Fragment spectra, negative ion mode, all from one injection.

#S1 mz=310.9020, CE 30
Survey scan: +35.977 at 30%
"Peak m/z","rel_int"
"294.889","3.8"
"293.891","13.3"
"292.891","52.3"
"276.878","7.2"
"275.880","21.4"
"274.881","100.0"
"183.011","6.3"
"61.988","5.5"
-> Reads as inorganic or metal-containing ion. Elutes at 5.4 min.

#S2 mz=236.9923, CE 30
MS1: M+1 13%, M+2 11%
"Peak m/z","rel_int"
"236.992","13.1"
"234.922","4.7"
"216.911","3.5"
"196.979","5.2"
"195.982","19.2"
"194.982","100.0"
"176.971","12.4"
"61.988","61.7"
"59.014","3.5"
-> Reads as inorganic or metal-containing ion. Elutes at 5.3 min.

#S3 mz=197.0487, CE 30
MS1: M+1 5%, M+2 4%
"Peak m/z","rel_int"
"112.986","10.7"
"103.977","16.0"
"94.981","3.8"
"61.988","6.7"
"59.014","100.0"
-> By mass alone: 59.014 C2H3O2-. Tentative formulas, best first: C6H13O5S-, score 0.61. If right, neutral C6H14O5S, [M-H]-. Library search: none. Elutes at 5.3 min.

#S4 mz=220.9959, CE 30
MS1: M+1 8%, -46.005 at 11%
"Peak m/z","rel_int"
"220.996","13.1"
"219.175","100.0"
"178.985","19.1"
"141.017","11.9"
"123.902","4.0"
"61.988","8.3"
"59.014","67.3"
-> Neutral losses: C2H2O to 178.985. By mass alone: 59.014 C2H3O2-. No confident formula. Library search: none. Elutes at 5.3 min.

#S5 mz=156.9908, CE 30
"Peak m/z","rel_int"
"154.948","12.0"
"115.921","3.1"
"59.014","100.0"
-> Neutral losses: H3PO4 to 59.014. By mass alone: 59.014 C2H3O2-. No confident formula. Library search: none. The spectrum may be mixed. Elutes at 5.3 min.

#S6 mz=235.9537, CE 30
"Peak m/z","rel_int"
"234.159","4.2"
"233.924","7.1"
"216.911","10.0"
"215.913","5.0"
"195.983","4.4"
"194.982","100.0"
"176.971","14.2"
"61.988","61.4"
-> Reads as inorganic or metal-containing ion. Elutes at 5.3 min.

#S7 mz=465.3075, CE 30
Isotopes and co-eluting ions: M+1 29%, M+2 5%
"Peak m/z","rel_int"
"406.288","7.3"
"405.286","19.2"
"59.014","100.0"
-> Neutral losses: C2H4O2 to 405.286. Tentative formulas, best first: C23H45O9-, score 0.83. Under C23H45O9-: main product ions: 405.286 C21H41O7-, 59.014 C2H3O2-. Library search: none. Elutes at 5.3 min.

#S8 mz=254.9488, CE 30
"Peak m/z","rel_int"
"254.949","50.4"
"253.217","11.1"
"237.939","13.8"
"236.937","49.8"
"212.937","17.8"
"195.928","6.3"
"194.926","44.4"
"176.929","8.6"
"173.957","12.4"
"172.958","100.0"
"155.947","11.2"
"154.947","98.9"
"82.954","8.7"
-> Reads as inorganic or metal-containing ion. The spectrum may be mixed. Elutes at 5.4 min.

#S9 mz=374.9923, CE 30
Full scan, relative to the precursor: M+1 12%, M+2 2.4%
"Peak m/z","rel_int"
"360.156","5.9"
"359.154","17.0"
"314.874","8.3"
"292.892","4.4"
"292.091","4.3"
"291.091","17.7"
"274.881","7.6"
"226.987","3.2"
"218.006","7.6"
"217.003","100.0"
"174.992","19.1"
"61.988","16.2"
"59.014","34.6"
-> By mass alone: 59.014 C2H3O2-. Tentative formulas, best first: C12H5F2N2O10-, score 0.18. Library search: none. Elutes at 5.3 min.

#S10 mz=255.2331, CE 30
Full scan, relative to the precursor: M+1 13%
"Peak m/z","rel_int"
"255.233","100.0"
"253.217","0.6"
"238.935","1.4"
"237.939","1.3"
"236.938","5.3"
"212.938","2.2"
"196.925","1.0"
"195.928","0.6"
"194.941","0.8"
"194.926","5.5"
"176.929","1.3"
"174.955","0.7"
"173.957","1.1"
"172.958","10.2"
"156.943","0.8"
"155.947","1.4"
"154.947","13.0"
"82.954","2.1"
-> Composition C16H31O2-; not identified further. Elutes at 5.3 min.

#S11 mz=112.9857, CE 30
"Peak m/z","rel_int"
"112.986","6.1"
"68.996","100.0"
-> Tentatively Trifluoroacetic acid, O=C(O)C(F)(F)F (C2HF3O2, [M-H]-). Likely class: Carboxylic acids and derivatives. Elutes at 5.3 min.
Peak formulas, by exact mass: 68.996 = CF3- loss of CO2; 112.986 = C2F3O2- (precursor)
Chance of each structure for C2HF3O2 [M-H]-: 0.69 Trifluoroacetic acid, O=C(O)C(F)(F)F; 0.31 something else

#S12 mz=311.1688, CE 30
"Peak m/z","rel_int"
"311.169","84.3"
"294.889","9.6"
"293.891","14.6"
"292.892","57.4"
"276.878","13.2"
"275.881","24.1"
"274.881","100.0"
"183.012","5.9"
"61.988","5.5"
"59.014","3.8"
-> Likely formula C17H28O3S ([M-H]-, ion C17H27O3S-). Some main peaks are unassigned, so the spectrum may be mixed. The spectrum may be mixed. Elutes at 5.4 min.

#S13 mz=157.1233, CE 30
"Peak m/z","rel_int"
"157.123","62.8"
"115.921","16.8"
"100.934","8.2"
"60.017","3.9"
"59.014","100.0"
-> Tentatively Heptyl acetate, CCCCCCCOC(C)=O (C9H18O2, [M-H]-). Likely class: Carboxylic acids and derivatives. The spectrum may be mixed. Elutes at 5.4 min.
Peak formulas, by exact mass: 59.014 = C2H3O2- loss of C7H14; 157.123 = C9H17O2- (precursor)
Chance of each structure for C9H18O2 [M-H]-: 0.66 Heptyl acetate, CCCCCCCOC(C)=O; 0.34 something else

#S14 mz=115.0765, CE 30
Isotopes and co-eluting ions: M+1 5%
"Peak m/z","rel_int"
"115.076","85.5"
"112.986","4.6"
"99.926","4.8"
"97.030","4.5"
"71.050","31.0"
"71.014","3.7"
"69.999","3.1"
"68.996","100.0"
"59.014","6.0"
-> Likely formula C6H12O2 ([M-H]-, ion C6H11O2-). Elutes at 5.3 min.

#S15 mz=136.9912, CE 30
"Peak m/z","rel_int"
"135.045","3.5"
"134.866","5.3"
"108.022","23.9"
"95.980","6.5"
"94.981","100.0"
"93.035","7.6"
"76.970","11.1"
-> Reads as inorganic or metal-containing ion. The spectrum may be mixed. Elutes at 5.4 min.

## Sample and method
MS platform: Thermo Q Exactive Orbitrap
Study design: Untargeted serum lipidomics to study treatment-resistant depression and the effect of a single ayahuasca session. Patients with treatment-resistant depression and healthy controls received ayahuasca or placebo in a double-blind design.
Run details: run type: blank
Title: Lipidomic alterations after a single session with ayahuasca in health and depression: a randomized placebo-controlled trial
